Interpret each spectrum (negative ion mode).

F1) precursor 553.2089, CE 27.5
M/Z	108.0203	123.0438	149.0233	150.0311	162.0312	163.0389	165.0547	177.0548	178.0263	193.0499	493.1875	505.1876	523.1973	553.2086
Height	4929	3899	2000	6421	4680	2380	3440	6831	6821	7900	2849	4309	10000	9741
Neutral losses: C2H4O2 to 493.1875. Fragments with one fitting formula: 150.0311 C6H4N3O2-, 108.0203 C4H2N3O-. No confident formula. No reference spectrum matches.

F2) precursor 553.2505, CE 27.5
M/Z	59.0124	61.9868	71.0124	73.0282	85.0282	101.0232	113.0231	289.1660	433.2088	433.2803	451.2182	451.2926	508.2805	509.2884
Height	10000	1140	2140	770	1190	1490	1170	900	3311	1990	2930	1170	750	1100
Ion formula C24H41O14-; adduct and structure open.

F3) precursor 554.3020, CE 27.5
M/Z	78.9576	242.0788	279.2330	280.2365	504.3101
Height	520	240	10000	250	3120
Likely the lipid LPC 18:2 (C26H50NO7P, [M+Cl]-). (p = 0.71).
Peak assignments: m/z 279.2330 C18H31O2-

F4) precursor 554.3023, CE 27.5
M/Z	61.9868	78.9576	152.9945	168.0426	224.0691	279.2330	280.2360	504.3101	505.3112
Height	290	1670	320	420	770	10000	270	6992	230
Likely the lipid LPC 18:2 (C26H50NO7P, [M+Cl]-). (p = 0.71).
Peak assignments: m/z 279.2330 C18H31O2-

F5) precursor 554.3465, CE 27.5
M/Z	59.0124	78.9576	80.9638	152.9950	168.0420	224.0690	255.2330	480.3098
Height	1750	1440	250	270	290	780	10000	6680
Likely the lipid LPC 16:0 (C24H50NO7P, [M+CH3COO]-). (p = 0.76).
Peak assignments: m/z 224.0690 C7H15NO5P-; m/z 255.2330 C16H31O2-; m/z 480.3098 C23H47NO7P-

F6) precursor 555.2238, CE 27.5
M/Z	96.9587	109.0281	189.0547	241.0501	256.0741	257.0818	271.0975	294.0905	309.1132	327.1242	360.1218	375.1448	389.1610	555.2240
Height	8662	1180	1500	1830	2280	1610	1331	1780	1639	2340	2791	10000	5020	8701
Best ion formula, uncertain: C30H35O10-. (p = 0.76).
Peak assignments: m/z 241.0501 C14H9O4-; m/z 256.0741 C15H12O4-•; m/z 257.0818 C15H13O4-; m/z 271.0975 C16H15O4-; m/z 294.0905 C18H14O4-•; m/z 309.1132 C19H17O4-; m/z 327.1242 C19H19O5-; m/z 360.1218 C19H20O7-•; m/z 375.1448 C20H23O7-; m/z 389.1610 C21H25O7-; m/z 555.2240 C30H35O10- (precursor)

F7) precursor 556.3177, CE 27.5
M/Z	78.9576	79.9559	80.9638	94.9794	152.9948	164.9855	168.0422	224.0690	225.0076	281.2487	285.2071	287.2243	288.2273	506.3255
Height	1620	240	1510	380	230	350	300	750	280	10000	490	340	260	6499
Tentatively the lipid LPC 18:1 (C26H52NO7P, [M+Cl]-). (p = 0.56).
Peak assignments: m/z 281.2487 C18H33O2-; m/z 285.2071 C16H29O4-

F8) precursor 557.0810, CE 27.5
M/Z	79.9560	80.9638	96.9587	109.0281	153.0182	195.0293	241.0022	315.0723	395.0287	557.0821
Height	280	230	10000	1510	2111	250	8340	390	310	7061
Ion C19H25O17S-, likely [M-H]- of C19H26O17S; structure open.

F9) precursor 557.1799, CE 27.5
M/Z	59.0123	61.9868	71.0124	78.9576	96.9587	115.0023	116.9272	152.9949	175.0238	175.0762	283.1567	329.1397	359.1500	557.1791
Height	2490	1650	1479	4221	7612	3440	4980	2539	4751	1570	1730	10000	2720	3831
Best ion formula, uncertain: C26H34ClO11-.

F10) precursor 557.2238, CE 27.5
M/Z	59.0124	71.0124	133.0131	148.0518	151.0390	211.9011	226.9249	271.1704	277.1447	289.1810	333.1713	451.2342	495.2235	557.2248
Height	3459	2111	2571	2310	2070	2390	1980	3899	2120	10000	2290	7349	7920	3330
Ion C26H37O13-, likely [M-H]- of C26H38O13; structure open. (p = 0.76).
Peak assignments: m/z 271.1704 C18H23O2-; m/z 277.1447 C16H21O4-; m/z 289.1810 C18H25O3-; m/z 333.1713 C19H25O5-; m/z 451.2342 C24H35O8-; m/z 495.2235 C25H35O10-; m/z 557.2248 C26H37O13- (precursor)

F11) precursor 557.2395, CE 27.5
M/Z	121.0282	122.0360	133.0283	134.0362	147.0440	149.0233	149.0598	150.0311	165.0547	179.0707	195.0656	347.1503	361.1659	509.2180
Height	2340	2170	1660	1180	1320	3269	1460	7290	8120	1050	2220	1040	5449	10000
Fragments with one fitting formula: 150.0311 C6H4N3O2-, 122.0360 C5H4N3O-. No confident formula. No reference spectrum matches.

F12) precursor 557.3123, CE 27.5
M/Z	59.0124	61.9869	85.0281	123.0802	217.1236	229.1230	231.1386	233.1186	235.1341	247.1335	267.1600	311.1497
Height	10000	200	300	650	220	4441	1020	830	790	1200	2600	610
Ion formula C32H45O8-; adduct and structure open.

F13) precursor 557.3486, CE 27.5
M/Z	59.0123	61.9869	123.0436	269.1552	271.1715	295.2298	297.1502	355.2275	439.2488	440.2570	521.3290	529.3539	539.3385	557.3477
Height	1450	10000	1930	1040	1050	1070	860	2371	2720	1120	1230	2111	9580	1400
Best ion formula, uncertain: C33H49O7-. (p = 0.87).
Peak assignments: m/z 269.1552 C18H21O2-; m/z 271.1715 C18H23O2-; m/z 297.1502 C19H21O3-; m/z 355.2275 C23H31O3-; m/z 439.2488 C27H35O5-; m/z 440.2570 C27H36O5-•; m/z 521.3290 C33H45O5-; m/z 529.3539 C32H49O6-; m/z 539.3385 C33H47O6-; m/z 557.3477 C33H49O7- (precursor)

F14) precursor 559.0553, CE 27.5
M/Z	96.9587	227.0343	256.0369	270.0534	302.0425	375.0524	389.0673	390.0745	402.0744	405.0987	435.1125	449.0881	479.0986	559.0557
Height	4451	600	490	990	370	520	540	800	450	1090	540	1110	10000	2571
Ion C25H19O13S-, likely [M-H]- of C25H20O13S; structure open. (p = 0.83).
Peak assignments: m/z 227.0343 C13H7O4-; m/z 375.0524 C21H11O7-; m/z 389.0673 C22H13O7-; m/z 405.0987 C23H17O7-; m/z 449.0881 C24H17O9-; m/z 479.0986 C25H19O10-; m/z 559.0557 C25H19O13S- (precursor)
Candidates for C25H20O13S [M-H]-, with the chance of each: COc1cc(C2Oc3cc(-c4oc5cc(OS(=O)(=O)O)cc(O)c5c(=O)c4O)ccc3OC2CO)ccc1O (43%); not listed (57%)

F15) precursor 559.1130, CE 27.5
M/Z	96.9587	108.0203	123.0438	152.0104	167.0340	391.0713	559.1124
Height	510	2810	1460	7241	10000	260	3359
Best ion formula, uncertain: C25H24FN4O6S2-. (p = 0.65).
Peak assignments: m/z 96.9587 CH2FS2-; m/z 108.0203 C4H2N3O-; m/z 123.0438 C5H5N3O-•; m/z 167.0340 C9H8FS-; m/z 559.1124 C25H24FN4O6S2- (precursor)

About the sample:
Species named by the depositors: Ginkgo biloba
Instrument: Q Exactive
Study: Reference metabolome of Ginkgo biloba, several tissues, redundant spectra removed
